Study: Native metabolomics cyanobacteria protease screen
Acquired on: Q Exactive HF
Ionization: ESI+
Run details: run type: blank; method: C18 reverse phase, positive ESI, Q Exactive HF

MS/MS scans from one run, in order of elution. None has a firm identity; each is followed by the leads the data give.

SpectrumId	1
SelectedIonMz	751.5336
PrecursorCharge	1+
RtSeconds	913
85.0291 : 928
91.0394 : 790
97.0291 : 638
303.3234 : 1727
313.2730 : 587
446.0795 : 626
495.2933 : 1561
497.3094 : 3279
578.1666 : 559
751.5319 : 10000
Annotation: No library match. Formula: undetermined. Fragments with one fitting formula: 97.0291 C5H5O2+, 91.0394 C3H7O3+, 85.0291 C4H5O2+.

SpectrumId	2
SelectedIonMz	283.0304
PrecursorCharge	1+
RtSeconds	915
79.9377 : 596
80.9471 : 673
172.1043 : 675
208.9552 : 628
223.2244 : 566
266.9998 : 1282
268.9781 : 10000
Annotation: Likely inorganic or metal-containing ion.

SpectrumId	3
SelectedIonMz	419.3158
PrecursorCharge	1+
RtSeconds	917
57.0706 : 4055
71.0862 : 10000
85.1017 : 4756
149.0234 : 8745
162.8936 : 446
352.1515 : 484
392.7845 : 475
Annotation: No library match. Formula candidates: C26H43O4+, score 0.81. The first would be C26H42O4 as [M+H]+. If C26H43O4+: main product ions: 149.0234 C8H5O3+, 85.1017 C6H13+, 71.0862 C5H11+, 57.0706 C4H9+.

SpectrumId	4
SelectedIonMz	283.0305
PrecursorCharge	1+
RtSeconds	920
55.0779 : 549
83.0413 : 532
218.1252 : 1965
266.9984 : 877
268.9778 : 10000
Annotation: Likely inorganic or metal-containing ion. A better scan would help confirm this.

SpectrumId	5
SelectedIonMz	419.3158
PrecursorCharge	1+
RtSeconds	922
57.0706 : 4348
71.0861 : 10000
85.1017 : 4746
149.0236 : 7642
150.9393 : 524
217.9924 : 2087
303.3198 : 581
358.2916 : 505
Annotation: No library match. Formula candidates: C26H43O4+, score 0.81. The first would be C26H42O4 as [M+H]+. If C26H43O4+: assigned ions: 149.0236 C8H5O3+, 85.1017 C6H13+, 71.0861 C5H11+, 57.0706 C4H9+.

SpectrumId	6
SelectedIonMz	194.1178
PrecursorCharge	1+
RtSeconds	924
58.0659 : 2246 C3H8N+
58.9611 : 845
72.9711 : 407
107.0493 : 420 C7H7O+
119.9880 : 362
135.0442 : 8105 C8H7O2+
141.9702 : 383
149.0602 : 532 C9H9O2+
170.9737 : 483
194.1175 : 10000 C11H16NO2+ precursor
Annotation: Tentatively (4-carboxyphenyl)methyl-trimethylazanium, C[N+](C)(C)Cc1ccc(C(=O)O)cc1 or a related isomer (C11H16NO2, [M]+).
Candidates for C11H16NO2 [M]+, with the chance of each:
(4-carboxyphenyl)methyl-trimethylazanium, C[N+](C)(C)Cc1ccc(C(=O)O)cc1 (0.44)
(3-carboxyphenyl)methyl-trimethylazanium, C[N+](C)(C)Cc1cccc(C(=O)O)c1 (0.06)
not listed (0.50)

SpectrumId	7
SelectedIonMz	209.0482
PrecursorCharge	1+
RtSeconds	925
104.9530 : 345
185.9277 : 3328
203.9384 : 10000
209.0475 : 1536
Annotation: Likely inorganic or metal-containing ion. A better scan would help confirm this.

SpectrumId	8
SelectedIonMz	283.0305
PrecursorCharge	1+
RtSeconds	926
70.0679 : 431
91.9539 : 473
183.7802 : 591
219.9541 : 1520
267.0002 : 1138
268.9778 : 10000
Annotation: Likely inorganic or metal-containing ion.
